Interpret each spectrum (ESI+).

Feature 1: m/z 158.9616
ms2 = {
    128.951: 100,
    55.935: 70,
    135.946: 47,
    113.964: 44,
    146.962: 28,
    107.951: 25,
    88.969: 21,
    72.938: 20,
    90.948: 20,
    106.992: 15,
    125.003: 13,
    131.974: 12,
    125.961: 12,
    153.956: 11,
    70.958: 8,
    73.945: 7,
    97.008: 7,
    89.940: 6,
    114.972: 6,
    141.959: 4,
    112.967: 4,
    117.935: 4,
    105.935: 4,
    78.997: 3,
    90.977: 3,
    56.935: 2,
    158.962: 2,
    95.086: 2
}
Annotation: Likely inorganic or metal-containing ion. Retention time: 2.2 min.

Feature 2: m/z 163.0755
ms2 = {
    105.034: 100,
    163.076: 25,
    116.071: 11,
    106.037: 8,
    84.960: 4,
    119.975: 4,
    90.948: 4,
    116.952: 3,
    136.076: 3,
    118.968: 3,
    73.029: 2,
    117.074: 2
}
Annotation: Likely Benzoylacetone, CC(=O)CC(=O)c1ccccc1 (C10H10O2, [M+H]+). A better scan would help confirm this. Retention time: 2.2 min.
Ranked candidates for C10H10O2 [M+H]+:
Benzoylacetone, CC(=O)CC(=O)c1ccccc1: 0.73
something else: 0.27

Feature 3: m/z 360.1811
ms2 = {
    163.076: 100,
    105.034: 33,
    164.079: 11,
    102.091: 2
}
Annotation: Peaks explained: 163.076 C10H11O2+, 105.034 C7H5O+. Tentatively Di(propylene glycol) dibenzoate, CC(COCC(C)OC(=O)c1ccccc1)OC(=O)c1ccccc1 (C20H22O5, [M+NH4]+). Likely class: Benzene and substituted derivatives. Retention time: 2.2 min.
Ranked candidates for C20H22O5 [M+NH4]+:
Di(propylene glycol) dibenzoate, CC(COCC(C)OC(=O)c1ccccc1)OC(=O)c1ccccc1: 0.63
2-(2-benzoyloxypropoxy)propyl benzoate, CC(COC(=O)c1ccccc1)OCC(C)OC(=O)c1ccccc1: 0.14
2-(1-benzoyloxypropan-2-yloxy)propyl benzoate, CC(COC(=O)c1ccccc1)OC(C)COC(=O)c1ccccc1: 0.06
3-(3-benzoyloxypropoxy)propyl benzoate, O=C(OCCCOCCCOC(=O)c1ccccc1)c1ccccc1: 0.04
something else: 0.13

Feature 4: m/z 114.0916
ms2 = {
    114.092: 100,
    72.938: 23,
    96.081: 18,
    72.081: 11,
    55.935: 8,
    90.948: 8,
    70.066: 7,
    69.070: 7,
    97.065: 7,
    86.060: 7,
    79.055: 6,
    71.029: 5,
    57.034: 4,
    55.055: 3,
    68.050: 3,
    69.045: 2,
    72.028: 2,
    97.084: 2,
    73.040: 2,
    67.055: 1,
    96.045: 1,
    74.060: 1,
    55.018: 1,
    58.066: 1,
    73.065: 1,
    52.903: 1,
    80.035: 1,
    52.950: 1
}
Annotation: Precursor loses NH3 to 97.065, H2O to 96.081, C2H2O to 72.081, CH3NO to 69.070. Assigned ions: 96.081 C6H10N+, 72.081 C4H10N+, 70.066 C4H8N+, 69.070 C5H9+. Ion C6H12NO+, likely [M+H]+ of C6H11NO; structure open. Retention time: 2.2 min.
Ranked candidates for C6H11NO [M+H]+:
Caprolactam, OC1=NCCCCC1: 0.25
3-iminohexan-2-one, CCCC(=N)C(C)=O: 0.05
something else: 0.70

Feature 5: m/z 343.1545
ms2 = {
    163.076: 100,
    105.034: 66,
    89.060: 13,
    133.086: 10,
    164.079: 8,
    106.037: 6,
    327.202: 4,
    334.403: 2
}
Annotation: Fragments: 163.076 C10H11O2+, 105.034 C7H5O+. Tentatively Di(propylene glycol) dibenzoate, CC(COCC(C)OC(=O)c1ccccc1)OC(=O)c1ccccc1 (C20H22O5, [M+H]+). Likely class: Benzene and substituted derivatives. Retention time: 2.2 min.
Ranked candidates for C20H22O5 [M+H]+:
Di(propylene glycol) dibenzoate, CC(COCC(C)OC(=O)c1ccccc1)OC(=O)c1ccccc1: 0.60
2-(2-benzoyloxypropoxy)propyl benzoate, CC(COC(=O)c1ccccc1)OCC(C)OC(=O)c1ccccc1: 0.11
3-(3-benzoyloxypropoxy)propyl benzoate, O=C(OCCCOCCCOC(=O)c1ccccc1)c1ccccc1: 0.10
2-(1-benzoyloxypropan-2-yloxy)propyl benzoate, CC(COC(=O)c1ccccc1)OC(C)COC(=O)c1ccccc1: 0.09
something else: 0.10

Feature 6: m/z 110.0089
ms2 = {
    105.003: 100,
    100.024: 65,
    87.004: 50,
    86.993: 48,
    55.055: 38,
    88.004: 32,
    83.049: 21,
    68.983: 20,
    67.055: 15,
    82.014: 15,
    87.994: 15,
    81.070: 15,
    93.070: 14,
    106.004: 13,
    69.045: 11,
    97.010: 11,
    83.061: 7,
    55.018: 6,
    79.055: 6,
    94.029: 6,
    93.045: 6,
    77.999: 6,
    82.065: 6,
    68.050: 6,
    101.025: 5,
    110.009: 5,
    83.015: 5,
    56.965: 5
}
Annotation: Likely magnesium adduct ion: MgC3H4NO2+. Retention time: 2.2 min.

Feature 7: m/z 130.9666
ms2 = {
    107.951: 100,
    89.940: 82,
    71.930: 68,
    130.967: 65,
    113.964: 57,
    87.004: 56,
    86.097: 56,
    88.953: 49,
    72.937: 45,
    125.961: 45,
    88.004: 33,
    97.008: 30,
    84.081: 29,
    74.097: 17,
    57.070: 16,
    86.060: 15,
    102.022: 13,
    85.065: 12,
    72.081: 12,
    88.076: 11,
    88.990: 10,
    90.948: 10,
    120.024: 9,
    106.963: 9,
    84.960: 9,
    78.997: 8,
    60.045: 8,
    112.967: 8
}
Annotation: Likely iron adduct ion: FeC2H5NO2+. Retention time: 2.2 min.

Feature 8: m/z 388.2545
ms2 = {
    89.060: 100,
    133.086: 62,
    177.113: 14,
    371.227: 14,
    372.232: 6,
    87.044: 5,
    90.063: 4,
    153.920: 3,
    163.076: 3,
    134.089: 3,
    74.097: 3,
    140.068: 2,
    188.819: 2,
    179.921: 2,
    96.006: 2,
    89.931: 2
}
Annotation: Precursor loses NH3 to 371.227. Peaks explained: 371.227 C16H35O9+, 177.113 C8H17O4+, 133.086 C6H13O3+, 89.060 C4H9O2+. Likely Octaethylene glycol, OCCOCCOCCOCCOCCOCCOCCOCCO (C16H34O9, [M+NH4]+). Likely class: Organooxygen compounds. Retention time: 2.2 min.
Ranked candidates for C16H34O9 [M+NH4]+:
Octaethylene glycol, OCCOCCOCCOCCOCCOCCOCCOCCO: 0.89
something else: 0.11

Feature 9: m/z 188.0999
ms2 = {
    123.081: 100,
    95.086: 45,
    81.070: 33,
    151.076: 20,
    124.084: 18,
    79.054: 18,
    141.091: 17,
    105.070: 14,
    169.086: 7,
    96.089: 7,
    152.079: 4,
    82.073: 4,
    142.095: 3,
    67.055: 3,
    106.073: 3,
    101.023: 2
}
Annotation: Ion C9H15O4+, likely [M+H]+ of C9H14O4; structure open. The selected precursor is its M+1 isotope peak. Retention time: 2.3 min.

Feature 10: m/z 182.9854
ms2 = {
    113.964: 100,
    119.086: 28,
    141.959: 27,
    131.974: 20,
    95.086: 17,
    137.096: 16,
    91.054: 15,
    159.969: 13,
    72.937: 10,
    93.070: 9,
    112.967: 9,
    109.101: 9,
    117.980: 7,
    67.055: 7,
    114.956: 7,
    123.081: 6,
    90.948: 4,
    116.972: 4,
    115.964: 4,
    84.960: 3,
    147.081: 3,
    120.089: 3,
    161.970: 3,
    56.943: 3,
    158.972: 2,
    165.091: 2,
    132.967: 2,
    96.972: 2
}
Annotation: Likely iron adduct ion: FeC5H7N2O2+. A better scan would help confirm this. Retention time: 2.3 min.

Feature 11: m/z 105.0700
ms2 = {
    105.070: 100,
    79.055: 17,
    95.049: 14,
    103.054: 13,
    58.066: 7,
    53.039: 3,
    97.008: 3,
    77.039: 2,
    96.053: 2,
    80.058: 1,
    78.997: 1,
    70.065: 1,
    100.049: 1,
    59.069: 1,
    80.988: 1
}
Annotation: Ion formula C8H9+; adduct and structure open. A better scan would help confirm this. Retention time: 2.3 min.

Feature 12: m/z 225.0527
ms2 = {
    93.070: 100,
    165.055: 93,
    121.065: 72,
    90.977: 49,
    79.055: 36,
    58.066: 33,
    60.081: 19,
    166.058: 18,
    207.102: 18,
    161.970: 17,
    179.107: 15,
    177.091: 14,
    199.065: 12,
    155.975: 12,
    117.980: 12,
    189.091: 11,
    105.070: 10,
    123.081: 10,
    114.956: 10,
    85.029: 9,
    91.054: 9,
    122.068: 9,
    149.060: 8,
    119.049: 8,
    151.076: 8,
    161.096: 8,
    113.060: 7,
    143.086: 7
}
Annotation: Ion formula C9H14KO4+; adduct and structure open. Another ion of the same compound would help confirm this. Retention time: 2.3 min.

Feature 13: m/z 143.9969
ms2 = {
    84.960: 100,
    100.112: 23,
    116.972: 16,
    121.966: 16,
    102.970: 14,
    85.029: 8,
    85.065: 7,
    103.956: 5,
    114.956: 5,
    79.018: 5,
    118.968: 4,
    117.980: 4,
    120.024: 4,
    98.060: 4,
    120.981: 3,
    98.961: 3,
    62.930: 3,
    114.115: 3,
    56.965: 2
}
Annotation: Likely inorganic or metal-containing ion. Retention time: 2.3 min.

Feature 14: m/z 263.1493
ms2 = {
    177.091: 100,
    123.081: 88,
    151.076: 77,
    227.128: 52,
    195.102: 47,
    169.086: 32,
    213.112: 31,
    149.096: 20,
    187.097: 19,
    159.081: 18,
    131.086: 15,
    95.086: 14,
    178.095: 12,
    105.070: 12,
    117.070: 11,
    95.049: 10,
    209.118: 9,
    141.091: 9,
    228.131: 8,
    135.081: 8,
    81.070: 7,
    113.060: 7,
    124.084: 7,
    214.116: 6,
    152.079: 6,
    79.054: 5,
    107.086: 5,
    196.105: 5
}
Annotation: Precursor loses 2 H2O to 227.128. Fragment formulas: 177.091 C11H13O2+, 151.076 C9H11O2+, 123.081 C8H11O+. Ion C12H23O6+, likely [M+H]+ of C12H22O6; structure open. Retention time: 2.3 min.

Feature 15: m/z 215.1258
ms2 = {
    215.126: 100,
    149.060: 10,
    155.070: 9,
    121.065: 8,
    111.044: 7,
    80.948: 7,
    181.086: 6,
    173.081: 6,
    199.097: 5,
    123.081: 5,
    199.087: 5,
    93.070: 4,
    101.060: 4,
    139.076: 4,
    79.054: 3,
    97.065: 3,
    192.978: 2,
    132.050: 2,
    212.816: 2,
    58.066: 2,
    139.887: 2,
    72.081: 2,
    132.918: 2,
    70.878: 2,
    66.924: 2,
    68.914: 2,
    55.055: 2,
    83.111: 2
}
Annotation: Small ions: 155.070 C8H11O3+, 139.076 C8H11O2+, 101.060 C5H9O2+, 72.081 C4H10N+, 58.066 C3H8N+. No confident formula. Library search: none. Retention time: 2.4 min.

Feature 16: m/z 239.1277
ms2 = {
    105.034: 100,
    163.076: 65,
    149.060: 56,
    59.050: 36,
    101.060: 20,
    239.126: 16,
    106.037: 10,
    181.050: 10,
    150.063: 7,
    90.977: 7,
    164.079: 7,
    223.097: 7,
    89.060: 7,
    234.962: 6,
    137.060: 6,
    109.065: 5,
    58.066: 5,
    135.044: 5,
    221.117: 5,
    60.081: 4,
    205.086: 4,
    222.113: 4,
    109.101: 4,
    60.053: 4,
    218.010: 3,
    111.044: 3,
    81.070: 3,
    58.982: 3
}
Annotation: Assigned ions: 163.076 C10H11O2+, 149.060 C9H9O2+, 105.034 C7H5O+, 59.050 C3H7O+. Ion C13H19O4+, likely [M+H]+ of C13H18O4; structure open. Retention time: 2.4 min.

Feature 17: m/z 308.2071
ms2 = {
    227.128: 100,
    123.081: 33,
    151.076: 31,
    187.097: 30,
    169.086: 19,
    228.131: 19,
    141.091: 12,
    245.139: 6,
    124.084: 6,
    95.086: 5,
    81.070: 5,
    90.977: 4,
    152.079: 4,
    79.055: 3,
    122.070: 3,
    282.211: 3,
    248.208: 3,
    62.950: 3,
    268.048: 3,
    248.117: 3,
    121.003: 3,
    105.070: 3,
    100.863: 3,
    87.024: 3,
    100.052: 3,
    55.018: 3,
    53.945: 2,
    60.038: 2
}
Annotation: Main product ions: 227.128 C12H19O4+, 123.081 C8H11O+. Ion C14H30NO6+, likely [M+NH4]+ of C14H26O6; structure open. Retention time: 2.4 min.

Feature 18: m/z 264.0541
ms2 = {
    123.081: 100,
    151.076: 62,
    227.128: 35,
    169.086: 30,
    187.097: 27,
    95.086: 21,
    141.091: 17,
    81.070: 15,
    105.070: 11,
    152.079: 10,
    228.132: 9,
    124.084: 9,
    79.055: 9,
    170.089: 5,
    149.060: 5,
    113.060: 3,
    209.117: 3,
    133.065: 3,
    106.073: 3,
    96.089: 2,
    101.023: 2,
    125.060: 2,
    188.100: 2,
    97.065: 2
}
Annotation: Tentative composition C9H14NO6S+. Another ion of the same compound would help confirm this. Retention time: 2.4 min.

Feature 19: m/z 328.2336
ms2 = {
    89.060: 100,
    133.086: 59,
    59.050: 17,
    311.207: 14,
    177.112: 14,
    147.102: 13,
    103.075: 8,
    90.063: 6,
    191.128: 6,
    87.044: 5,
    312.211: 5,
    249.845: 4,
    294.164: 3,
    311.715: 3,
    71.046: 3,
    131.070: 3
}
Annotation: Precursor loses NH3 to 311.207. Fragment formulas: 311.207 C14H31O7+, 133.086 C6H13O3+, 89.060 C4H9O2+, 59.050 C3H7O+. Tentatively COCCOCCOCCOCCOCCOCCOC (C14H30O7, [M+NH4]+). Likely class: Organooxygen compounds. Retention time: 2.4 min.
Ranked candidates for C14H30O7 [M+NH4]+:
COCCOCCOCCOCCOCCOCCOC: 0.60
something else: 0.40

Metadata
Source: Mus musculus
Acquired on: Q Exactive
This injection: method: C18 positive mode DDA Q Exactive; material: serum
Project: Maternal Infant Mouse Antibiotics
Repository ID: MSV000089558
